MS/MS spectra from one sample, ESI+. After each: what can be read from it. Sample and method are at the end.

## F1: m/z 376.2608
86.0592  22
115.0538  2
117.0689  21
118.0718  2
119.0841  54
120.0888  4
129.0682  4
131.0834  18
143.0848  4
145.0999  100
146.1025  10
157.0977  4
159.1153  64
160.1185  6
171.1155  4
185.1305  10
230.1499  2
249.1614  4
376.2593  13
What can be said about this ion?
Best ion formula, uncertain: C26H34NO+. (p = 0.58). Observed at 448 s.
Peak formulas, by exact mass: 86.0592 C4H8NO+; 117.0689 C9H9+; 119.0841 C9H11+; 129.0682 C10H9+; 143.0848 C11H11+; 145.0999 C11H13+; 159.1153 C12H15+; 171.1155 C13H15+; 185.1305 C14H17+; 376.2593 precursor

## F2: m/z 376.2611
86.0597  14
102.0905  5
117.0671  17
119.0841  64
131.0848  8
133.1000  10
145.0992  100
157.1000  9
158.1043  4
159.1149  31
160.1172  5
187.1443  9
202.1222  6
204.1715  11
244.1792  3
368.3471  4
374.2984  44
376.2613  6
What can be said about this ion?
The ion is C26H34NO+. A better scan would help confirm this. Some main peaks are unassigned, so the spectrum may be mixed. Observed at 458 s.

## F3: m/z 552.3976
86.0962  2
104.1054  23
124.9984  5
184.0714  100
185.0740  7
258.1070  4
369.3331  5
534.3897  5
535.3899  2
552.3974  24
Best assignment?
Ion C28H59NO7P+, likely [M+H]+ of C28H58NO7P; structure open. Class: Glycerophospholipids. (p = 0.97). Observed at 463 s.
Peak formulas, by exact mass: 124.9984 C2H6O4P+; 369.3331 C23H45O3+; 534.3897 C28H57NO6P+ (H2O lost); 552.3974 precursor

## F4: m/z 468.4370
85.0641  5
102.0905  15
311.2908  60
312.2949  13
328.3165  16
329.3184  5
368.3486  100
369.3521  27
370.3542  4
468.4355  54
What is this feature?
Tentatively CCCCCCCCCCCCCCCCCC(=O)OCCN1C(C)(C)CC(O)CC1(C)C or a related isomer (C29H57NO3, [M+H]+). Observed at 470 s.

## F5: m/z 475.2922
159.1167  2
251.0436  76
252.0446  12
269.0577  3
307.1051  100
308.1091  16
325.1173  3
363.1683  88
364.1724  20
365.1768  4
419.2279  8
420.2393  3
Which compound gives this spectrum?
Best ion formula, uncertain: C28H44O4P+. A better scan would help confirm this. Some main peaks are unassigned, so the spectrum may be mixed. Observed at 470 s.

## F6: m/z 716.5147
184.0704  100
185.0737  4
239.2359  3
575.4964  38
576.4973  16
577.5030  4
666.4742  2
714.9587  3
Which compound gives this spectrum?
The ion is C39H75NO8P+. Observed at 492 s.

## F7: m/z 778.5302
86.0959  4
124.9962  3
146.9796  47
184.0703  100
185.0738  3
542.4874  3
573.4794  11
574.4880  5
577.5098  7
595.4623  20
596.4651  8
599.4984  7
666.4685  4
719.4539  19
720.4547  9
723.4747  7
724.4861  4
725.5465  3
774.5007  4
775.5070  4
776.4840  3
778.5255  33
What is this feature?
The ion is C44H77NO8P+. Observed at 497 s.

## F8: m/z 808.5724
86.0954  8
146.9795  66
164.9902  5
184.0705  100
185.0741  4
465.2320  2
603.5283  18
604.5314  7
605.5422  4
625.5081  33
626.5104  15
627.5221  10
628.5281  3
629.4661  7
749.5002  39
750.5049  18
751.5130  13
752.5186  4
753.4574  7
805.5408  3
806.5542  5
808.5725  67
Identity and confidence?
Best ion formula, uncertain: C46H81NO8P+. What was isolated is the M+2 isotope of that ion. Observed at 500 s.

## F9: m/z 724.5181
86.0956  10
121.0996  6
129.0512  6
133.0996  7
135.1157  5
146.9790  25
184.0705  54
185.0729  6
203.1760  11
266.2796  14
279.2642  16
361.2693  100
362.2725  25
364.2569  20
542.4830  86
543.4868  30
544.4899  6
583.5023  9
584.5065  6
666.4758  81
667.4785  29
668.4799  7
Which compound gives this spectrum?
Best ion formula, uncertain: C39H76NNaO7P+. Another ion of the same compound would help confirm this. (p = 0.51). Observed at 502 s.
Peak formulas, by exact mass: 86.0956 C5H12N+; 121.0996 C9H13+; 129.0512 C4H10NaO3+; 133.0996 C10H13+; 135.1157 C10H15+; 279.2642 C17H36NaO+; 361.2693 C21H38NaO3+; 583.5023 C37H68NaO3+

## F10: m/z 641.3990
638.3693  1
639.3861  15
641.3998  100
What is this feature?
Best ion formula, uncertain: C36H58NaO8+. A better scan would help confirm this. Observed at 503 s.

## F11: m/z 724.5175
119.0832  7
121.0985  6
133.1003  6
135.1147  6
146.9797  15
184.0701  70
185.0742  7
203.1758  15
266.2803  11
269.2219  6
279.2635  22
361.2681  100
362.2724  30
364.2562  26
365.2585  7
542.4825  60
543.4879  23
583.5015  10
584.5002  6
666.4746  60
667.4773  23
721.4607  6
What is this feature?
Precursor loses C2H8NO4P to 583.5015. Fragments with one fitting formula: 133.1003 C10H13+. No confident formula. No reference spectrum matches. Observed at 511 s.

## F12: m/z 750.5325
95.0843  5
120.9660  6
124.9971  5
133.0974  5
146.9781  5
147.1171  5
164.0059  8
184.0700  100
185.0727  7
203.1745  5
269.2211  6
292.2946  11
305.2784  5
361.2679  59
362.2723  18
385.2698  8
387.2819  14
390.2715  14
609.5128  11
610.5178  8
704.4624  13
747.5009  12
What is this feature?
Precursor loses C2H8NO4P to 609.5128. Fragments with one fitting formula: 147.1171 C11H15+. No confident formula. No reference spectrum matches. Observed at 521 s.

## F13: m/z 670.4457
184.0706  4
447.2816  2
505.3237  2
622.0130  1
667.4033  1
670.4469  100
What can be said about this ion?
Best ion formula, uncertain: C36H65NO8P+. A better scan would help confirm this. Observed at 522 s.

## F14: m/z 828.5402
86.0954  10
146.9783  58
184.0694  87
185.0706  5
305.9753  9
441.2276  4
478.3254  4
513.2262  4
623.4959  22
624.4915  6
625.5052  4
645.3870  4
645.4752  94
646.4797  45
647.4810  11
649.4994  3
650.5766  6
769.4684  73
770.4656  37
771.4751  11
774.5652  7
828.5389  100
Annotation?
Precursor loses C3H9N to 769.4684. Fragments with one fitting formula: 86.0954 C5H12N+. No confident formula. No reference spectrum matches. Observed at 528 s.

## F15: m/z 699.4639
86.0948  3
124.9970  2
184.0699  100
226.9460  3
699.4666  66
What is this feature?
Best ion formula, uncertain: C37H68N2O8P+. A better scan would help confirm this. Observed at 534 s.

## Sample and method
Species: Mus musculus
Mass spectrometer: impact
Preparation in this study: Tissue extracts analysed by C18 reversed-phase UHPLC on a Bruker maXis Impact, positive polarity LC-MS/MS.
Method: C18 RP-UHPLC positive maXis Impact
Material: vagina
Tags: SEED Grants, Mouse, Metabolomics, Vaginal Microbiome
